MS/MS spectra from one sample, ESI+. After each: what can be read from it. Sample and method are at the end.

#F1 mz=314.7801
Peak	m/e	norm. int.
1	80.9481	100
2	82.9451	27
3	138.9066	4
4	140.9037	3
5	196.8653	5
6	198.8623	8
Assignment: Reads as inorganic or metal-containing ion. (p = 0.80). RT = 0.7 min

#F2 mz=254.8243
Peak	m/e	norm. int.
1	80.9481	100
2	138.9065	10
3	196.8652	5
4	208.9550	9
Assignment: Reads as inorganic or metal-containing ion. (p = 0.80). RT = 0.7 min

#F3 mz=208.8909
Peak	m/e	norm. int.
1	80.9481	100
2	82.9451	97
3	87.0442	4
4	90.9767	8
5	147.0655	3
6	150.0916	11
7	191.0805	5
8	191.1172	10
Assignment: Reads as inorganic or metal-containing ion. (p = 0.80). RT = 0.7 min

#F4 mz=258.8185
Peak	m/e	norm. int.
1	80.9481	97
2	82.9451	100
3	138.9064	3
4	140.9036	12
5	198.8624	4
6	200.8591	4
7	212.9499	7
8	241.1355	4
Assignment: Reads as inorganic or metal-containing ion. (p = 0.80). RT = 0.7 min

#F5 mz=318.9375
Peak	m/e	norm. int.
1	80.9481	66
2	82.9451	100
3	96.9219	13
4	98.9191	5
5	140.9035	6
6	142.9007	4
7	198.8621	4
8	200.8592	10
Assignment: Reads as inorganic or metal-containing ion. (p = 0.80). RT = 0.6 min

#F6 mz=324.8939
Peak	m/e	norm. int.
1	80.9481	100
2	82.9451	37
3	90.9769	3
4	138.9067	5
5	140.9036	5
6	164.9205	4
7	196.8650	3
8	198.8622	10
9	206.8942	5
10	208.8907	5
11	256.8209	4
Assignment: Reads as inorganic or metal-containing ion. (p = 0.80). RT = 0.6 min

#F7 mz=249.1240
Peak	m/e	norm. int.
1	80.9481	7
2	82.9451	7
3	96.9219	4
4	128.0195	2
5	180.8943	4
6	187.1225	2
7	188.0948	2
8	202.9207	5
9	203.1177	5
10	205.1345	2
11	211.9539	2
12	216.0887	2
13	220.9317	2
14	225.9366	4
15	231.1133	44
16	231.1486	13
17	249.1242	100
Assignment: Tentative composition C13H17N2O3+. This scan alone may not settle the call. (p = 0.78). RT = 0.7 min.
Assigned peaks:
187.1225 = C12H15N2+ (CH2O3 lost)
203.1177 = C12H15N2O+ (CH2O2 lost)
205.1345 = C12H17N2O+ (CO2 lost)
231.1133 = C13H15N2O2+ (H2O lost)
249.1242 = precursor
Structure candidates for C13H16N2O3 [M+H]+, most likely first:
CC1=C(N2CC2)C(=O)C(CCO)=C(N2CC2)C1=O, p=0.05
Cc1c(CO)c2c(n1C)C(=O)C=C(N(C)C)C2=O, p=0.05
other, p=0.90

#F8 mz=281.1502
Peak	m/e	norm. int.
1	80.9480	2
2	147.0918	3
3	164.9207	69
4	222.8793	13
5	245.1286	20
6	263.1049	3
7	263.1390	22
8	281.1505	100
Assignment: Precursor loses H2O to 263.1390, 2 H2O to 245.1286. RT = 0.7 min

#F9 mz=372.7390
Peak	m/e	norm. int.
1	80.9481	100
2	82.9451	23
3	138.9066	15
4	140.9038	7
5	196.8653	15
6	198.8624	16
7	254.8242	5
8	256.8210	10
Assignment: Reads as inorganic or metal-containing ion. (p = 0.80). RT = 0.7 min

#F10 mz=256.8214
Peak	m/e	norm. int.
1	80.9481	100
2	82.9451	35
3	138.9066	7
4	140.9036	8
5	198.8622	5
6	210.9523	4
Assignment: Reads as inorganic or metal-containing ion. (p = 0.80). RT = 0.7 min

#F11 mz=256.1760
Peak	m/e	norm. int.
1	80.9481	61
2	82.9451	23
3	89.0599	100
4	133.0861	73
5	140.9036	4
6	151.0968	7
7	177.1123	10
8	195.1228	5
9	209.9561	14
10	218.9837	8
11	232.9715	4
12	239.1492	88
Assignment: [M+NH4]+ of C10H22O6, probably pentaethylene glycol, OCCOCCOCCOCCOCCO. Likely class: Organooxygen compounds. (p = 0.88). RT = 0.7 min.
Assigned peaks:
89.0599 = C4H9O2+ (*CCOCCO)
133.0861 = C6H13O3+ (*CCOCCOCCO)
151.0968 = C6H15O4+ (*OCCOCCOCCO)
177.1123 = C8H17O4+ (*CCOCCOCCOCCO)
195.1228 = C8H19O5+ (*OCCOCCOCCOCCO)
239.1492 = C10H23O6+ (NH3 lost)
Structure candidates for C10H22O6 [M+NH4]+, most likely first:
pentaethylene glycol, OCCOCCOCCOCCOCCO, p=0.88
other, p=0.12

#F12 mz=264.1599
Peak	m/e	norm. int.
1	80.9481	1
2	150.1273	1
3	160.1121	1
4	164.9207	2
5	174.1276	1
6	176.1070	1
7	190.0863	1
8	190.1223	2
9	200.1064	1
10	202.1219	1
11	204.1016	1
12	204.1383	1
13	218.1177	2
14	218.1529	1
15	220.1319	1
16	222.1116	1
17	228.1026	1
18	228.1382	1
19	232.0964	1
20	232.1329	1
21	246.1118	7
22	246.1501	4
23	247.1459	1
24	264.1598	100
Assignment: Ion formula C15H22NO3+; adduct and structure open. RT = 0.7 min

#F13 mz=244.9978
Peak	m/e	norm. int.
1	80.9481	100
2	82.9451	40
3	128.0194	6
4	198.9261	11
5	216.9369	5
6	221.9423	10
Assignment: Reads as inorganic or metal-containing ion. (p = 0.80). RT = 0.6 min

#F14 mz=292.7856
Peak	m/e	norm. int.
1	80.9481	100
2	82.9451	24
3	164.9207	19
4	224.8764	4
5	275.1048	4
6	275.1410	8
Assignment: Reads as inorganic or metal-containing ion. (p = 0.80). RT = 0.7 min

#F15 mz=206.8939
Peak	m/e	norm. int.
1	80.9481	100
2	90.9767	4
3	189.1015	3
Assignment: Probably not a sample metabolite as such: salt cluster ion, CHO2Cl2Na4+. (p = 0.97). RT = 0.7 min

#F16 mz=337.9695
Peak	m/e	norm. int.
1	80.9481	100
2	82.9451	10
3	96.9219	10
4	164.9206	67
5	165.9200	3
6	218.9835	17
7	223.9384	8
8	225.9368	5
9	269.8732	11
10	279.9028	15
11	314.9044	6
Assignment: Reads as inorganic or metal-containing ion. (p = 0.80). RT = 0.6 min

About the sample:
Source given for the study: Ocean Environmental Samples
Instrument: Q Exactive
Method: Q Exactive LC-MS
Dataset: 220420 PlumesBlooms EnvMetabOrbi
Accession: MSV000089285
